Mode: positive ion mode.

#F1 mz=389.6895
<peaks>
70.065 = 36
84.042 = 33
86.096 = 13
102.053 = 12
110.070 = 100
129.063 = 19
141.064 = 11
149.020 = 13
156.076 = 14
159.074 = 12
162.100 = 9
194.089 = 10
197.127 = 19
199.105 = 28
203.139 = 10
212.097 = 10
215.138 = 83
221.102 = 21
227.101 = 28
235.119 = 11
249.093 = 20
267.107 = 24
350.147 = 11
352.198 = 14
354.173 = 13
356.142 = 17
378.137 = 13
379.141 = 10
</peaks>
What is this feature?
Low-mass fragments fit 102.053 C4H8NO2+, 86.096 C5H12N+, 70.065 C4H8N+. Often a marker: 70.065 (proline immonium); isomers are possible. Formula: undetermined. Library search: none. Eluted at 0.9 min.

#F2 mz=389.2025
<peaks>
83.058 = 12
84.043 = 66 (C4H6NO+)
86.096 = 28 (C5H12N+)
101.071 = 16 (C4H9N2O+)
102.053 = 28 (C4H8NO2+)
110.069 = 8 (C5H8N3+)
129.063 = 89 (C5H9N2O2+)
130.049 = 8 (C5H8NO3+)
130.065 = 7
132.100 = 56 (C6H14NO2+)
147.073 = 14
156.099 = 8 (C8H14NO2+)
167.080 = 51 (C8H11N2O2+)
185.092 = 8
195.073 = 58 (C9H11N2O3+)
197.126 = 58 (C10H17N2O2+)
201.120 = 44 (C9H17N2O3+)
212.101 = 100 (C9H14N3O3+)
213.086 = 29 (C9H13N2O4+)
223.069 = 10
230.113 = 28
240.096 = 40 (C10H14N3O4+)
241.081 = 13 (C10H13N2O5+)
242.146 = 14 (C11H20N3O3+)
243.132 = 59 (C11H19N2O4+)
258.104 = 20 (C10H16N3O5+)
354.171 = 8
371.193 = 29
</peaks>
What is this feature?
[M+H]+ of C16H28N4O7; a weak lead is Glu-Gln-Leu, CC(C)CC(NC(=O)C(CCC(N)=O)NC(=O)C(N)CCC(=O)O)C(=O)O or something close to it. Estimated probability 0.51. Eluted at 1.0 min.
Structure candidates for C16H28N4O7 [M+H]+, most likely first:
- Glu-Gln-Leu, CC(C)CC(NC(=O)C(CCC(N)=O)NC(=O)C(N)CCC(=O)O)C(=O)O, p=0.24
- Glu-Gln-Ile, CCC(C)C(NC(=O)C(CCC(N)=O)NC(=O)C(N)CCC(=O)O)C(=O)O, p=0.06
- Gln-Glu-Leu, CC(C)CC(NC(=O)C(CCC(=O)O)NC(=O)C(N)CCC(N)=O)C(=O)O, p=0.03
- other, p=0.67

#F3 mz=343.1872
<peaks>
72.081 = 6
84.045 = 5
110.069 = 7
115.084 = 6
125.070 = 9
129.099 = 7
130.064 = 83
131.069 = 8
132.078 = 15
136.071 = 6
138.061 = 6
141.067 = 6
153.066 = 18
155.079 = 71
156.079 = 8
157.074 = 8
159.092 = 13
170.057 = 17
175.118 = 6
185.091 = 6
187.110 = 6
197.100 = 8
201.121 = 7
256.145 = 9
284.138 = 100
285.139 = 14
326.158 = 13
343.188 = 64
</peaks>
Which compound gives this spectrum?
Precursor loses NH3 to 326.158. Low-mass fragments fit 156.079 C11H10N+, 130.064 C9H8N+, 84.045 C4H6NO+, 72.081 C4H10N+. Often a marker: 130.064 (indole methylene); isomers are possible. Formula: undetermined. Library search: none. Eluted at 1.1 min.

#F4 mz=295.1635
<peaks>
86.095 = 22 (C5H12N+)
110.071 = 5
120.079 = 62
121.084 = 7
129.101 = 6 (C6H13N2O+)
136.060 = 100 (C4H10NO4+)
165.055 = 7
177.097 = 8
</peaks>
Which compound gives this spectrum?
Likely H-Leu-Tyr-OH, CC(C)CC(N)C(=O)NC(Cc1ccc(O)cc1)C(=O)O or a close isomer (C15H22N2O4, [M+H]+). Class: Carboxylic acids and derivatives. A better scan would help confirm this. Estimated probability 0.76. Eluted at 1.2 min.
Structure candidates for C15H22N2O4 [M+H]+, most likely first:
- H-Leu-Tyr-OH, CC(C)CC(N)C(=O)NC(Cc1ccc(O)cc1)C(=O)O, p=0.46
- Ile-Tyr, CCC(C)C(N)C(=O)NC(Cc1ccc(O)cc1)C(=O)O, p=0.07
- other, p=0.47

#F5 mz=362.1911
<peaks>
72.082 = 9
74.060 = 12 (C3H8NO+)
84.043 = 19 (C4H6NO+)
86.095 = 13 (C5H12N+)
101.069 = 7 (C4H9N2O+)
102.054 = 21 (C4H8NO2+)
112.076 = 6
129.064 = 9 (C5H9N2O2+)
132.100 = 30 (C6H14NO2+)
140.068 = 100 (C7H10NO2+)
141.072 = 13
142.083 = 21
150.056 = 12
158.078 = 29 (C7H12NO3+)
159.077 = 11
167.077 = 19
168.064 = 16 (C8H10NO3+)
185.090 = 47 (C8H13N2O3+)
187.106 = 34 (C8H15N2O3+)
187.144 = 13
195.078 = 7 (C14H11O+)
197.126 = 22 (C10H17N2O2+)
203.101 = 68 (C8H15N2O4+)
213.086 = 14 (C9H13N2O4+)
231.100 = 10 (C14H15O3+)
233.147 = 12 (C10H21N2O4+)
243.134 = 19
244.142 = 7 (C14H18N3O+)
</peaks>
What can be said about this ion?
[M+H]+ of C15H27N3O7; a weak lead is Glu-Thr-Ile, CCC(C)C(NC(=O)C(NC(=O)C(N)CCC(=O)O)C(C)O)C(=O)O or something close to it. Estimated probability 0.50. Eluted at 1.2 min.

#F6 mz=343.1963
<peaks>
70.066 = 20
84.044 = 6 (C4H6NO+)
87.053 = 7 (C3H7N2O+)
110.024 = 7
110.071 = 6 (C5H8N3+)
120.080 = 7
125.068 = 17 (C6H9N2O+)
129.101 = 7 (C6H13N2O+)
130.086 = 6 (C6H12NO2+)
150.054 = 21 (C8H8NO2+)
153.061 = 6
155.080 = 57 (C7H11N2O2+)
156.084 = 7
178.050 = 10
181.095 = 6 (C9H13N2O2+)
183.076 = 19
184.108 = 14
195.074 = 14 (C9H11N2O3+)
221.127 = 12 (C12H17N2O2+)
229.152 = 58 (C11H21N2O3+)
230.156 = 15
239.138 = 18 (C12H19N2O3+)
240.142 = 6
267.132 = 32 (C13H19N2O4+ (C2H8N2O lost))
268.137 = 8
308.155 = 7
309.143 = 100
310.145 = 16
</peaks>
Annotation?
C15H27N4O5+; most likely C15H26N4O5 as [M+H]+. No structure assigned. Estimated probability 0.96. Eluted at 1.5 min.

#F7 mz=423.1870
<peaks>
83.061 = 7 (C4H7N2+)
84.043 = 21 (C4H6NO+)
101.070 = 4 (C4H9N2O+)
102.053 = 14 (C4H8NO2+)
120.080 = 100
121.085 = 5
129.065 = 16 (C5H9N2O2+)
141.065 = 4 (C6H9N2O2+)
149.054 = 5 (C4H9N2O4+)
159.074 = 9 (C6H11N2O3+)
166.085 = 27 (C9H12NO2+)
167.081 = 38 (C8H11N2O2+)
175.119 = 5
185.090 = 6 (C8H13N2O3+)
195.075 = 16 (C9H11N2O3+)
212.101 = 47 (C9H14N3O3+)
213.083 = 16 (C9H13N2O4+)
230.112 = 7 (C9H16N3O4+)
231.112 = 11 (C13H15N2O2+)
235.104 = 9 (C12H15N2O3+)
237.121 = 7 (C12H17N2O3+)
240.096 = 14 (C10H14N3O4+)
241.081 = 7 (C10H13N2O5+)
258.107 = 12
277.117 = 18 (C14H17N2O4+)
278.117 = 5 (C18H16NO2+)
387.166 = 5
405.175 = 10 (C19H25N4O6+ (H2O lost))
</peaks>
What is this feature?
C19H27N4O7+; most likely C19H26N4O7 as [M+H]+. No structure assigned. Estimated probability 0.98. Eluted at 1.6 min.
Structure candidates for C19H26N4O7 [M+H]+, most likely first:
- Glu-Gln-Phe, NC(=O)CCC(NC(=O)C(N)CCC(=O)O)C(=O)NC(Cc1ccccc1)C(=O)O, p=0.15
- Gln-Glu-Phe, NC(=O)CCC(N)C(=O)NC(CCC(=O)O)C(=O)NC(Cc1ccccc1)C(=O)O, p=0.09
- other, p=0.76

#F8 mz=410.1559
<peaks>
84.043 = 24 (C4H6NO+)
88.040 = 6 (C3H6NO2+)
98.023 = 10 (C4H4NO2+)
102.054 = 42 (C4H8NO2+)
120.079 = 71
121.085 = 9
133.060 = 7 (C4H9N2O3+)
136.039 = 12 (C7H6NO2+)
136.073 = 38 (C8H10NO+)
139.047 = 12
153.061 = 6
154.048 = 18 (C7H8NO3+)
157.058 = 21 (C6H9N2O3+)
166.084 = 38 (C9H12NO2+)
167.088 = 6
171.073 = 6 (C7H11N2O3+)
172.058 = 31 (C7H10NO4+)
181.059 = 58 (C8H9N2O3+)
182.043 = 10 (C8H8NO4+)
185.055 = 6 (C7H9N2O4+)
199.069 = 22 (C8H11N2O4+)
200.053 = 6 (C8H10NO5+)
217.080 = 100 (C8H13N2O5+)
218.083 = 12
231.111 = 18 (C13H15N2O2+)
245.077 = 13
247.105 = 6 (C13H15N2O3+)
277.116 = 13 (C14H17N2O4+)
</peaks>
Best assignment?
[M+H]+ of C18H23N3O8; a weak lead is Asp-Glu-Phe, NC(CC(=O)O)C(=O)NC(CCC(=O)O)C(=O)NC(Cc1ccccc1)C(=O)O or something close to it. Class: Polypeptides. Estimated probability 0.68. Eluted at 1.8 min.
Structure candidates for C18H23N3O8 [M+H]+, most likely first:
- Asp-Glu-Phe, NC(CC(=O)O)C(=O)NC(CCC(=O)O)C(=O)NC(Cc1ccccc1)C(=O)O, p=0.68
- other, p=0.32

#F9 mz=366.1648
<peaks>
70.064 = 6 (C4H8N+)
84.044 = 27 (C4H6NO+)
102.054 = 94 (C4H8NO2+)
103.055 = 9
120.079 = 100
127.085 = 5 (C6H11N2O+)
136.074 = 5 (C8H10NO+)
138.052 = 5 (C7H8NO2+)
147.112 = 6 (C6H15N2O2+)
149.056 = 10
155.080 = 34 (C7H11N2O2+)
166.084 = 70 (C9H12NO2+)
167.087 = 10
173.089 = 86 (C7H13N2O3+)
174.093 = 6
201.085 = 9 (C8H13N2O4+)
231.108 = 26
277.116 = 30 (C14H17N2O4+ (C3H7NO2 lost))
</peaks>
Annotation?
[M+H]+ of C17H23N3O6; a weak lead is Glu-Ala-Phe, CC(NC(=O)C(N)CCC(=O)O)C(=O)NC(Cc1ccccc1)C(=O)O or something close to it. Estimated probability 0.53. Eluted at 1.9 min.
Structure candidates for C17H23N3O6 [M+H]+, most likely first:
- Glu-Ala-Phe, CC(NC(=O)C(N)CCC(=O)O)C(=O)NC(Cc1ccccc1)C(=O)O, p=0.19
- Ala-Glu-Phe, CC(N)C(=O)NC(CCC(=O)O)C(=O)NC(Cc1ccccc1)C(=O)O, p=0.09
- other, p=0.72

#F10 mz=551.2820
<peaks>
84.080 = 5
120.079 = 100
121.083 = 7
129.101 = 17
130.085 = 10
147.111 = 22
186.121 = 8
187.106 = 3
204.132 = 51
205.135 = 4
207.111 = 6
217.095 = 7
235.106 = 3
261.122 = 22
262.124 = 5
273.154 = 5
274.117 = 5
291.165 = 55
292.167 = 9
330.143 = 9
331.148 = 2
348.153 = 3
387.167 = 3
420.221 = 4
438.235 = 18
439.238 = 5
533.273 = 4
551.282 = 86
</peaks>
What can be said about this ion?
Formula: undetermined. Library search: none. Eluted at 2.1 min.

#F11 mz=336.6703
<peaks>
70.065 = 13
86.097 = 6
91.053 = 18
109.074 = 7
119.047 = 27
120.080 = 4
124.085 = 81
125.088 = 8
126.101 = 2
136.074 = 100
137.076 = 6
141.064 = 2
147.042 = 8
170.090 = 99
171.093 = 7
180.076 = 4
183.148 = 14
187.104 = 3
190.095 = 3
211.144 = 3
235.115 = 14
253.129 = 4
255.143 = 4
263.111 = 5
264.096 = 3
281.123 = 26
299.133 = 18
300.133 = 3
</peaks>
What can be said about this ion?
Low-mass fragments fit 91.053 C7H7+, 86.097 C5H12N+, 70.065 C4H8N+. Often a marker: 91.053 (benzyl or tropylium); isomers are possible. Formula: undetermined. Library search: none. Eluted at 2.2 min.

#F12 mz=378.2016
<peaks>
70.066 = 20 (C4H8N+)
72.082 = 5
84.042 = 3
86.096 = 3
110.071 = 4
120.077 = 3
133.049 = 3
136.072 = 3
165.052 = 3
169.132 = 6 (C9H17N2O+)
171.148 = 5 (C9H19N2O+)
182.080 = 4
183.110 = 3
188.074 = 4
197.126 = 3
229.118 = 5
233.129 = 3
253.101 = 3
279.132 = 100 (C14H19N2O4+ (C5H9NO lost))
280.135 = 11
</peaks>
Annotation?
[M+H]+ of C19H27N3O5; a weak lead is Val-Pro-Tyr, CC(C)C(N)C(=O)N1CCCC1C(=O)NC(Cc1ccc(O)cc1)C(=O)O or something close to it. Class: Carboxylic acids and derivatives. Estimated probability 0.68. Eluted at 2.3 min.
Structure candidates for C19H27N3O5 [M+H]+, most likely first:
- Val-Pro-Tyr, CC(C)C(N)C(=O)N1CCCC1C(=O)NC(Cc1ccc(O)cc1)C(=O)O, p=0.68
- other, p=0.32

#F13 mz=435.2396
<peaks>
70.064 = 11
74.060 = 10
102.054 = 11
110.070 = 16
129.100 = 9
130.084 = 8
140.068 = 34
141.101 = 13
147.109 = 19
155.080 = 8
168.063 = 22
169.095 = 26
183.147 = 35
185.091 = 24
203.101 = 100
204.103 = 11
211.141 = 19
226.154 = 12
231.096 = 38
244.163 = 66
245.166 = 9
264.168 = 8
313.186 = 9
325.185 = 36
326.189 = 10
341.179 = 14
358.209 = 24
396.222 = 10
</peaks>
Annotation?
Likely magnesium adduct ion: MgC15H38N3O8Na+. Estimated probability 0.59. Eluted at 2.3 min.

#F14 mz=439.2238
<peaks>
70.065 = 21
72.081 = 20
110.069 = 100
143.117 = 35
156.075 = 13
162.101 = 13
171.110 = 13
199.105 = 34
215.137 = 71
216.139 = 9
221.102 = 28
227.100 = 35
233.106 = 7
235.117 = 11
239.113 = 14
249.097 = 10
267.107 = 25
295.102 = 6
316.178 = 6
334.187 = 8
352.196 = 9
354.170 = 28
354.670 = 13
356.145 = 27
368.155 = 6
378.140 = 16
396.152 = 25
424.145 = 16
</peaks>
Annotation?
Low-mass fragments fit 72.081 C4H10N+, 70.065 C4H8N+. Often a marker: 70.065 (proline immonium); isomers are possible. Formula: undetermined. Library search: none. Eluted at 2.3 min.

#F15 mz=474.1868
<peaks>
70.067 = 3
102.055 = 8 (C4H8NO2+)
119.048 = 7 (C8H7O+)
136.074 = 100 (C8H10NO+)
137.077 = 9
147.045 = 4
165.053 = 9 (C9H9O3+)
181.062 = 5 (C13H9O+)
182.079 = 16 (C9H12NO3+)
183.112 = 11 (C9H15N2O2+)
187.098 = 3
201.120 = 13 (C9H17N2O3+)
202.085 = 4 (C12H12NO2+)
209.094 = 3
211.104 = 3
215.138 = 4
217.080 = 6 (C8H13N2O5+)
217.119 = 11
220.095 = 5 (C12H14NO3+)
229.118 = 9
229.154 = 40 (C11H21N2O3+)
230.157 = 4
245.075 = 4
247.105 = 12 (C13H15N2O3+)
265.116 = 28 (C13H17N2O4+)
266.121 = 4
293.111 = 21 (C14H17N2O5+)
297.110 = 5 (C18H17O4+)
</peaks>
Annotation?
[M+H]+ of C23H27N3O8; a weak lead is Tyr-Glu-Tyr, NC(Cc1ccc(O)cc1)C(=O)NC(CCC(=O)O)C(=O)NC(Cc1ccc(O)cc1)C(=O)O or something close to it. Estimated probability 0.67. Eluted at 2.3 min.
Structure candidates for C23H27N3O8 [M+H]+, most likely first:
- Tyr-Glu-Tyr, NC(Cc1ccc(O)cc1)C(=O)NC(CCC(=O)O)C(=O)NC(Cc1ccc(O)cc1)C(=O)O, p=0.67
- Glu-Tyr-Tyr, NC(CCC(=O)O)C(=O)NC(Cc1ccc(O)cc1)C(=O)NC(Cc1ccc(O)cc1)C(=O)O, p=0.05
- other, p=0.28

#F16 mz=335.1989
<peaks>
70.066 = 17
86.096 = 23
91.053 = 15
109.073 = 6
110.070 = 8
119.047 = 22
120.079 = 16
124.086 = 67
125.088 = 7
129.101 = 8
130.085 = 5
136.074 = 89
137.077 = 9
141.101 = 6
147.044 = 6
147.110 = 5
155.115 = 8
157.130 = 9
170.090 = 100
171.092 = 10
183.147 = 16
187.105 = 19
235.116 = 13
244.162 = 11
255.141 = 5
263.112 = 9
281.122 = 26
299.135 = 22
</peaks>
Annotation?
Low-mass fragments fit 86.096 C5H12N+, 70.066 C4H8N+. Often a marker: 86.096 (leucine or isoleucine immonium), 70.066 (proline immonium); isomers are possible. Formula: undetermined. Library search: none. Eluted at 2.3 min.

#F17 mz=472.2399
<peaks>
70.065 = 20 (C4H8N+)
86.097 = 8
102.055 = 18 (C4H8NO2+)
114.089 = 16
136.073 = 55 (C8H10NO+)
137.075 = 11
139.084 = 8
142.086 = 14
165.054 = 11 (C9H9O3+)
167.082 = 8
181.059 = 8 (C8H9N2O3+)
182.080 = 12 (C9H12NO3+)
183.109 = 10
187.108 = 10
198.089 = 8 (C13H12NO+)
199.071 = 9 (C8H11N2O4+)
199.106 = 18 (C9H15N2O3+)
201.122 = 17 (C9H17N2O3+)
217.117 = 100 (C9H17N2O4+)
229.118 = 8 (C10H17N2O4+)
229.153 = 54 (C11H21N2O3+)
230.156 = 14
251.103 = 8 (C17H15O2+)
255.095 = 28 (C11H15N2O5+)
265.115 = 14 (C13H17N2O4+)
293.111 = 9 (C14H17N2O5+)
297.107 = 57
314.135 = 8 (C18H20NO4+)
</peaks>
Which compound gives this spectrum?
C20H34N5O8+; most likely C20H33N5O8 as [M+H]+. No structure assigned. Estimated probability 0.78. Eluted at 2.4 min.
Structure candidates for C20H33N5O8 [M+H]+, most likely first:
- CC(=O)NC(C(=O)NC(CC(N)=O)C(=O)N1CCCC1C(=O)NC(C(=O)O)C(C)O)C(C)C (in silico), p=0.17
- other, p=0.83

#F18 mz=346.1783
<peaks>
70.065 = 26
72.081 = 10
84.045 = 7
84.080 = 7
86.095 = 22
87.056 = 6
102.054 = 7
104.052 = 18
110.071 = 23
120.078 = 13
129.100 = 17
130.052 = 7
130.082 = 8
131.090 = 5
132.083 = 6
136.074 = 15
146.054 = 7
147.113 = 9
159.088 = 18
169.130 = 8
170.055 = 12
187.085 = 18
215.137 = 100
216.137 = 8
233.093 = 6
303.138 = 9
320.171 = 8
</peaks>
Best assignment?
Low-mass fragments fit 102.054 C4H8NO2+, 86.095 C5H12N+, 84.080 C5H10N+, 84.045 C4H6NO+, 72.081 C4H10N+, 70.065 C4H8N+. Often a marker: 86.095 (leucine or isoleucine immonium), 70.065 (proline immonium); isomers are possible. Formula candidates: C15H28N3O4S+ (89% of fragment height). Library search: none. Eluted at 2.4 min.

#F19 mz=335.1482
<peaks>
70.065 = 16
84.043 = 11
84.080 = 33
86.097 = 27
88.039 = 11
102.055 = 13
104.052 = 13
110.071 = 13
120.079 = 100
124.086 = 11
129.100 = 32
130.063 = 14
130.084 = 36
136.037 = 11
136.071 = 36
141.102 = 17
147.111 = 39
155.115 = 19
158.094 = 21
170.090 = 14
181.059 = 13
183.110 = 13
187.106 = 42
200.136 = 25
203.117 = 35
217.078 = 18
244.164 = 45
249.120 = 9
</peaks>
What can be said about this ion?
Low-mass fragments fit 147.111 C6H15N2O2+, 141.102 C7H13N2O+, 102.055 C4H8NO2+, 88.039 C3H6NO2+, 86.097 C5H12N+, 84.080 C5H10N+, 70.065 C4H8N+. Often a marker: 86.097 (leucine or isoleucine immonium), 84.080 (lysine or pipecolate immonium), 70.065 (proline immonium); isomers are possible. Formula: undetermined. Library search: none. Eluted at 2.4 min.

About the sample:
Organism: Mus musculus
Instrument: impact
Preparation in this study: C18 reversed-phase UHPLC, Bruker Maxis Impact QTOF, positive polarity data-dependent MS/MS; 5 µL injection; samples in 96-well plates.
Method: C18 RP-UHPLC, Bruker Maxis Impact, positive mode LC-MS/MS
